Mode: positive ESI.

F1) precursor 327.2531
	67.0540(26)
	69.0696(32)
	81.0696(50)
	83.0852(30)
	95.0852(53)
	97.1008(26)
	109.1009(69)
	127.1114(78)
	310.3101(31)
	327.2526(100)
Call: A weak lead: MG 16:1;O, C19H36O5, [M+H-H2O]+. Confidence 0.53. Retention 8.7 min.
Peaks: 67.0540 C5H7+; 69.0696 C5H9+; 81.0696 C6H9+; 83.0852 C6H11+; 95.0852 C7H11+; 97.1008 C7H13+; 109.1009 C8H13+; 127.1114 C8H15O+; 327.2526 C19H35O4+ (precursor)

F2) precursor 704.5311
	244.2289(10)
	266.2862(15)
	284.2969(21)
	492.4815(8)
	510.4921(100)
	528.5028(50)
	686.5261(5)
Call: Best ion formula, uncertain: C38H74NO10+. This spectrum alone may not be enough to confirm it. Retention 8.8 min.

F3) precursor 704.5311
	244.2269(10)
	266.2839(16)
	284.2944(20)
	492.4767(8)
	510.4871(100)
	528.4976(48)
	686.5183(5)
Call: [M+H]+ of C38H73NO10; a weak lead is Alpha-Galactouronosylceramide II, CCCCCCCCCCCCCCCC(O)C(COC1OC(C(=O)O)C(O)C(O)C1O)NC(=O)C(O)CCCCCCCCCCCC or something close to it. Class: Sphingolipids. Confidence 0.70. Retention 8.9 min.
Peaks: 244.2269 C14H30NO2+; 266.2839 C18H36N+; 284.2944 C18H38NO+; 492.4767 C32H62NO2+; 510.4871 C32H64NO3+; 528.4976 C32H66NO4+; 686.5183 C38H72NO9+ (loss of H2O)
Candidates for C38H73NO10 [M+H]+, with the chance of each: Alpha-Galactouronosylceramide II, CCCCCCCCCCCCCCCC(O)C(COC1OC(C(=O)O)C(O)C(O)C1O)NC(=O)C(O)CCCCCCCCCCCC, p=0.70; something else, p=0.30

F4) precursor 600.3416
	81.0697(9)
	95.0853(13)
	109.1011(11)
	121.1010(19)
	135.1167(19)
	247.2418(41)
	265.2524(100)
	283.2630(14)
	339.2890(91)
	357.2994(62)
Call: A weak lead: SQMG 18:1, C27H50O11S, [M+NH4]+. Confidence 0.57. Retention 9.0 min.
Peaks: 81.0697 C6H9+; 95.0853 C7H11+; 109.1011 C8H13+; 121.1010 C9H13+; 135.1167 C10H15+; 247.2418 C18H31+; 265.2524 C18H33O+; 283.2630 C18H35O2+; 339.2890 C21H39O3+; 357.2994 C21H41O4+

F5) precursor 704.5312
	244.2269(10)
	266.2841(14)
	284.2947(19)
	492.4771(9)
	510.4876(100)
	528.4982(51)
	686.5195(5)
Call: [M+H]+ of C38H73NO10; a weak lead is Alpha-Galactouronosylceramide II, CCCCCCCCCCCCCCCC(O)C(COC1OC(C(=O)O)C(O)C(O)C1O)NC(=O)C(O)CCCCCCCCCCCC or something close to it. Class: Sphingolipids. Confidence 0.69. Retention 9.0 min.
Peaks: 244.2269 C14H30NO2+; 266.2841 C18H36N+; 284.2947 C18H38NO+; 492.4771 C32H62NO2+; 510.4876 C32H64NO3+; 528.4982 C32H66NO4+; 686.5195 C38H72NO9+ (loss of H2O)
Candidates for C38H73NO10 [M+H]+, with the chance of each: Alpha-Galactouronosylceramide II, CCCCCCCCCCCCCCCC(O)C(COC1OC(C(=O)O)C(O)C(O)C1O)NC(=O)C(O)CCCCCCCCCCCC, p=0.69; something else, p=0.31

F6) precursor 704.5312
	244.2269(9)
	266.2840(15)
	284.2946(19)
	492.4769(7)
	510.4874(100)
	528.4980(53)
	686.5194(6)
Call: [M+H]+ of C38H73NO10; a weak lead is Alpha-Galactouronosylceramide II, CCCCCCCCCCCCCCCC(O)C(COC1OC(C(=O)O)C(O)C(O)C1O)NC(=O)C(O)CCCCCCCCCCCC or something close to it. Class: Sphingolipids. Confidence 0.69. Retention 9.1 min.
Peaks: 244.2269 C14H30NO2+; 266.2840 C18H36N+; 284.2946 C18H38NO+; 492.4769 C32H62NO2+; 510.4874 C32H64NO3+; 528.4980 C32H66NO4+; 686.5194 C38H72NO9+ (loss of H2O)
Candidates for C38H73NO10 [M+H]+, with the chance of each: Alpha-Galactouronosylceramide II, CCCCCCCCCCCCCCCC(O)C(COC1OC(C(=O)O)C(O)C(O)C1O)NC(=O)C(O)CCCCCCCCCCCC, p=0.69; something else, p=0.31

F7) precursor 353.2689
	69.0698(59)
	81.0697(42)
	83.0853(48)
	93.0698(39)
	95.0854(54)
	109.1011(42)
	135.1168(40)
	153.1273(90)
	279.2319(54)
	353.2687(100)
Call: A weak lead: MG 18:2;O, C21H38O5, [M+H-H2O]+. Confidence 0.52. Retention 9.2 min.
Peaks: 69.0698 C5H9+; 81.0697 C6H9+; 83.0853 C6H11+; 93.0698 C7H9+; 95.0854 C7H11+; 109.1011 C8H13+; 135.1168 C10H15+; 153.1273 C10H17O+; 279.2319 C18H31O2+ (loss of C3H6O2); 353.2687 C21H37O4+ (precursor)

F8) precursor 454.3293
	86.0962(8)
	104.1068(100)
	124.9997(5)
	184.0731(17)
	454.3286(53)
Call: Probably LPC O-14:0, C22H48NO6P, as [M+H]+. Confidence 0.80. Retention 9.2 min.
Peaks: 86.0962 C5H12N+; 104.1068 C5H14NO+; 124.9997 C2H6O4P+; 184.0731 C5H15NO4P+; 454.3286 C22H49NO6P+ (precursor)

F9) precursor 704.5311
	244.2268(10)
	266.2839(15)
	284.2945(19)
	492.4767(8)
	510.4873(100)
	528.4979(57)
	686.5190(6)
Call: [M+H]+ of C38H73NO10; a weak lead is Alpha-Galactouronosylceramide II, CCCCCCCCCCCCCCCC(O)C(COC1OC(C(=O)O)C(O)C(O)C1O)NC(=O)C(O)CCCCCCCCCCCC or something close to it. Class: Sphingolipids. Confidence 0.69. Retention 9.2 min.
Peaks: 244.2268 C14H30NO2+; 266.2839 C18H36N+; 284.2945 C18H38NO+; 492.4767 C32H62NO2+; 510.4873 C32H64NO3+; 528.4979 C32H66NO4+; 686.5190 C38H72NO9+ (loss of H2O)
Candidates for C38H73NO10 [M+H]+, with the chance of each: Alpha-Galactouronosylceramide II, CCCCCCCCCCCCCCCC(O)C(COC1OC(C(=O)O)C(O)C(O)C1O)NC(=O)C(O)CCCCCCCCCCCC, p=0.69; something else, p=0.31

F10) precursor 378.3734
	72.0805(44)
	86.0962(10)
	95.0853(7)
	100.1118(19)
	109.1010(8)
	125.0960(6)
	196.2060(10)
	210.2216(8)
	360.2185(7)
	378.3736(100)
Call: Best ion formula, uncertain: C25H48NO+. A better scan would help confirm this. Confidence 0.77. Retention 9.3 min.
Peaks: 72.0805 C4H10N+; 86.0962 C5H12N+; 95.0853 C7H11+; 100.1118 C6H14N+; 109.1010 C8H13+; 125.0960 C8H13O+; 196.2060 C13H26N+; 210.2216 C14H28N+; 378.3736 C25H48NO+ (precursor)

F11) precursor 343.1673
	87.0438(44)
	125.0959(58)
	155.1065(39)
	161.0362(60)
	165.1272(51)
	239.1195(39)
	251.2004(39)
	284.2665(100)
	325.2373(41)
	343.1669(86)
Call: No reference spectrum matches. No confident formula. Fragments with one fitting formula: 165.1272 C11H17O+, 155.1065 C9H15O2+, 125.0959 C8H13O+, 87.0438 C4H7O2+. Retention 9.3 min.

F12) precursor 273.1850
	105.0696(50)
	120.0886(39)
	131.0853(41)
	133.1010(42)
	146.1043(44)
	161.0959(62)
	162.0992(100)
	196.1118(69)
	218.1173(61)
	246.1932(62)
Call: Composition C18H25O2+; not identified further. A better scan would help confirm this. Some main peaks are unassigned, so the spectrum may be mixed. Retention 9.3 min.

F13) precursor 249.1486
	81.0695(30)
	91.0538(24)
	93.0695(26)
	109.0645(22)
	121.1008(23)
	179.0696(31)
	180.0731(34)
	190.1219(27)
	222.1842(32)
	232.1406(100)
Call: Ion C15H21O3+, likely [M+H]+ of C15H20O3; structure open. Some main peaks are unassigned, so the spectrum may be mixed. Retention 9.4 min.

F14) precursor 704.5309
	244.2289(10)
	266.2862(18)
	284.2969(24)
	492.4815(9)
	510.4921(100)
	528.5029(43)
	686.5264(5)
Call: Best ion formula, uncertain: C38H74NO10+. A better scan would help confirm this. Retention 9.4 min.

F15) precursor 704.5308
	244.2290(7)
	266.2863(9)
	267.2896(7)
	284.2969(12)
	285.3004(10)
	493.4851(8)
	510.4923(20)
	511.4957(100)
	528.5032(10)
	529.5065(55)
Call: [M+H]+ of C38H73NO10; a weak lead is Alpha-Galactouronosylceramide II, CCCCCCCCCCCCCCCC(O)C(COC1OC(C(=O)O)C(O)C(O)C1O)NC(=O)C(O)CCCCCCCCCCCC or something close to it. Class: Sphingolipids. Confidence 0.52. Retention 9.5 min.
Candidates for C38H73NO10 [M+H]+, with the chance of each: Alpha-Galactouronosylceramide II, CCCCCCCCCCCCCCCC(O)C(COC1OC(C(=O)O)C(O)C(O)C1O)NC(=O)C(O)CCCCCCCCCCCC, p=0.49; something else, p=0.51

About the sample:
MS platform: Orbitrap Fusion Lumos
Study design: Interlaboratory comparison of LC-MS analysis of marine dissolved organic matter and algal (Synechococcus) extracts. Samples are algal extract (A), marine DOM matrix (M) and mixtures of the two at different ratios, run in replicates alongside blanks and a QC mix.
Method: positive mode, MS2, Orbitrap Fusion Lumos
Material: algal extract
Study: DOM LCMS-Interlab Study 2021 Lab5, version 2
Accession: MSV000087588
